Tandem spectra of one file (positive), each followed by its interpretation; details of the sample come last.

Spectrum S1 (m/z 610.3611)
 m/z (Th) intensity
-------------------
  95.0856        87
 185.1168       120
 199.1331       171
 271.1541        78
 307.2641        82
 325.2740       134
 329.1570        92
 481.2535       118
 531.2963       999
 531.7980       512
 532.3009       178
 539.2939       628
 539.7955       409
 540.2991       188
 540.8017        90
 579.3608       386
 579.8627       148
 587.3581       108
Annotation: Fragments with one fitting formula: 95.0856 C7H11+. RT 1145 s.

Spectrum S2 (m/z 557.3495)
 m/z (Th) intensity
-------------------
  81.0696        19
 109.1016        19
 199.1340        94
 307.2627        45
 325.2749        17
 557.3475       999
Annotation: Fragments with one fitting formula: 109.1016 C8H13+, 81.0696 C6H9+. RT 1146 s.

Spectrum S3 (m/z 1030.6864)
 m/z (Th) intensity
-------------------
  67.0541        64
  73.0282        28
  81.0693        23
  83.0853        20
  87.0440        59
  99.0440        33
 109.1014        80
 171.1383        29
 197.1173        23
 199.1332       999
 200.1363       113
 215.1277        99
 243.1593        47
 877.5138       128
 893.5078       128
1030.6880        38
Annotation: Fragments with one fitting formula: 109.1014 C8H13+, 87.0440 C4H7O2+, 67.0541 C5H7+. RT 1167 s.

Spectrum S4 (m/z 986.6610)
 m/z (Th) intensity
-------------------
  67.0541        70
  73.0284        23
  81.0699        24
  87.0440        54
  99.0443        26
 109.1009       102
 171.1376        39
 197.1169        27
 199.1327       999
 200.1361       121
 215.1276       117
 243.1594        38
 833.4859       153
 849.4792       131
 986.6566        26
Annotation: Fragments with one fitting formula: 109.1009 C8H13+, 87.0440 C4H7O2+, 67.0541 C5H7+. RT 1169 s.

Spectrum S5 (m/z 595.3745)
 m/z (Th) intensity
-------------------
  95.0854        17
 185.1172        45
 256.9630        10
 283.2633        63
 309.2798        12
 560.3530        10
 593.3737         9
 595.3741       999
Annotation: Fragments with one fitting formula: 95.0854 C7H11+. Ranked ion formulas (unconfirmed): C33H56O7P+ (81% of fragment height). RT 1227 s.

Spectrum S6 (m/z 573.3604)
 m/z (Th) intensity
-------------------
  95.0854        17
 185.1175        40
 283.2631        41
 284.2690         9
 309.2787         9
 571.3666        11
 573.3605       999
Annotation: Fragments with one fitting formula: 95.0854 C7H11+. RT 1230 s.

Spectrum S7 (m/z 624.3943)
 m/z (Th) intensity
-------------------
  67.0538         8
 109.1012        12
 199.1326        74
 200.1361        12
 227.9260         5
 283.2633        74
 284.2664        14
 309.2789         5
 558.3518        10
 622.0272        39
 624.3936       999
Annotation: Fragments with one fitting formula: 109.1012 C8H13+, 67.0538 C5H7+. RT 1240 s.

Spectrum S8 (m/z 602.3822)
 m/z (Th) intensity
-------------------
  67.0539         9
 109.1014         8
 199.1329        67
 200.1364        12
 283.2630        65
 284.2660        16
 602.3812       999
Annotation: Fragments with one fitting formula: 109.1014 C8H13+, 67.0539 C5H7+. RT 1242 s.

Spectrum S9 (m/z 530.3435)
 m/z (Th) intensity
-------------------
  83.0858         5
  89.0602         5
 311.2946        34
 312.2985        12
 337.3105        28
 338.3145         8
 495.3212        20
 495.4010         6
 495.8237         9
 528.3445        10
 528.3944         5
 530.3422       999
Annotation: Fragments with one fitting formula: 89.0602 C4H9O2+, 83.0858 C6H11+. RT 1281 s.

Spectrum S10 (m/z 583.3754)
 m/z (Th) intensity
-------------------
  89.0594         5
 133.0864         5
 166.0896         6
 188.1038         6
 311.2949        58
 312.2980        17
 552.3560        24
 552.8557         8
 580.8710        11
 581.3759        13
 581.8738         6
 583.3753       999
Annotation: Fragments with one fitting formula: 133.0864 C6H13O3+, 89.0594 C4H9O2+. RT 1283 s.

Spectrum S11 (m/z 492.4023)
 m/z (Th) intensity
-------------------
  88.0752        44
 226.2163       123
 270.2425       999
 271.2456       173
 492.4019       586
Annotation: [M+Na]+ of C28H55NO4; a weak lead is 2-[dodecanoyl(2-hydroxyethyl)amino]ethyl dodecanoate, CCCCCCCCCCCC(=O)OCCN(CCO)C(=O)CCCCCCCCCCC or something close to it. Confidence 0.54. RT 1287 s.
Chance of each structure for C28H55NO4 [M+Na]+: 54% 2-[dodecanoyl(2-hydroxyethyl)amino]ethyl dodecanoate, CCCCCCCCCCCC(=O)OCCN(CCO)C(=O)CCCCCCCCCCC | 46% none of these
Peaks: 88.0752 = C4H10NO+ | 226.2163 = C14H28NO+ | 270.2425 = C16H32NO2+ | 492.4019 = C28H55NNaO4+ precursor

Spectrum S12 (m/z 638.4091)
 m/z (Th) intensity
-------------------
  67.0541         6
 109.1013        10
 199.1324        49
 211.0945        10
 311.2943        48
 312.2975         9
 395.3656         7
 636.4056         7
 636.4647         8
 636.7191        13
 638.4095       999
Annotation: Fragments with one fitting formula: 109.1013 C8H13+, 67.0541 C5H7+. Ranked ion formulas (unconfirmed): C29H61NNaO12+ (67% of fragment height). RT 1308 s.

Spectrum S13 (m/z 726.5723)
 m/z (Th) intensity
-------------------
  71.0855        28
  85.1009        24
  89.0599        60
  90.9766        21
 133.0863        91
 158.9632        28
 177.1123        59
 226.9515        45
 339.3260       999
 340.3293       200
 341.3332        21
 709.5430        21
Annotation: C38H80NO11+; most likely C38H76O11 as [M+NH4]+. No structure assigned. Confidence 0.76. RT 1337 s.
Chance of each structure for C38H76O11 [M+NH4]+: 23% CCCCCCCCC=CCCCCCCCCOCCOCCOCCOCCOCCOCCOCCOCCOCCOCCO | 11% CCCCCCCCCCCCCCCCCCCC(=O)OCCOCCOCCOCCOCCOCCOCCOCCOCCO (in silico) | 66% none of these
Peaks: 339.3260 = C22H43O2+

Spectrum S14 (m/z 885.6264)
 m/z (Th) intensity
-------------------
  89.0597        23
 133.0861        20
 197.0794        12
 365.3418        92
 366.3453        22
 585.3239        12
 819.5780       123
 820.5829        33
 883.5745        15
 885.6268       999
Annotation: Fragments with one fitting formula: 133.0861 C6H13O3+, 89.0597 C4H9O2+. RT 1352 s.

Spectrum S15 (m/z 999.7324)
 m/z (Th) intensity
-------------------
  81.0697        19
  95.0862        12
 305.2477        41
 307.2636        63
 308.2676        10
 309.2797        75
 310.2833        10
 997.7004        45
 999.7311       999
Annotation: Fragments with one fitting formula: 95.0862 C7H11+, 81.0697 C6H9+. RT 1417 s.

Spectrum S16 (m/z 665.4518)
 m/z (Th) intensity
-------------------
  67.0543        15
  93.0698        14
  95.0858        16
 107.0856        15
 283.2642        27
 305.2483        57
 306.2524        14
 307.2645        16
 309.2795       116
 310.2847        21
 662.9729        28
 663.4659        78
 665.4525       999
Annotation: Fragments with one fitting formula: 107.0856 C8H11+, 95.0858 C7H11+, 93.0698 C7H9+, 67.0543 C5H7+. RT 1437 s.

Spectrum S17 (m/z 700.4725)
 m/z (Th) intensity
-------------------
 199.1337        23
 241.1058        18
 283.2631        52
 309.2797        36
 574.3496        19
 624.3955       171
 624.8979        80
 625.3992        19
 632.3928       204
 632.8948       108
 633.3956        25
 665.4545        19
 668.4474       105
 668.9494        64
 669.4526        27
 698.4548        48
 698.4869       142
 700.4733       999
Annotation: Losses from the precursor: CH4O to 668.4474. RT 1439 s.

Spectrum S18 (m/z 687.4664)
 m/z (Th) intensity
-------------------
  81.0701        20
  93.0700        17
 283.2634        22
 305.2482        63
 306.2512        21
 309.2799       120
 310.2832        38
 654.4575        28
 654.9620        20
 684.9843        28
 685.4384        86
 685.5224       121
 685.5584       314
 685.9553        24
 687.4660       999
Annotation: Fragments with one fitting formula: 93.0700 C7H9+, 81.0701 C6H9+. RT 1443 s.

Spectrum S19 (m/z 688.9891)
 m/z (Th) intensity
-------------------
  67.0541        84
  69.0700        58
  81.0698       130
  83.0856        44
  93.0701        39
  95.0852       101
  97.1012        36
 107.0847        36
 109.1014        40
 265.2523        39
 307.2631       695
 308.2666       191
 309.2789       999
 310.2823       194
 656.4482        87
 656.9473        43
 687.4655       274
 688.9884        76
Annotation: Fragments with one fitting formula: 95.0852 C7H11+, 81.0698 C6H9+, 69.0700 C5H9+, 67.0541 C5H7+. RT 1485 s.

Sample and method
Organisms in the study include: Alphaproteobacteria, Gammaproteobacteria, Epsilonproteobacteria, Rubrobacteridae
Instrument: maXis
Preparation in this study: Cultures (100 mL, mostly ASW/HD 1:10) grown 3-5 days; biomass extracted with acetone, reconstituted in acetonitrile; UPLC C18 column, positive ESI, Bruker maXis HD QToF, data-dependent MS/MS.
Extract: acetone extract of biomass
Material: bacterial cells
Method: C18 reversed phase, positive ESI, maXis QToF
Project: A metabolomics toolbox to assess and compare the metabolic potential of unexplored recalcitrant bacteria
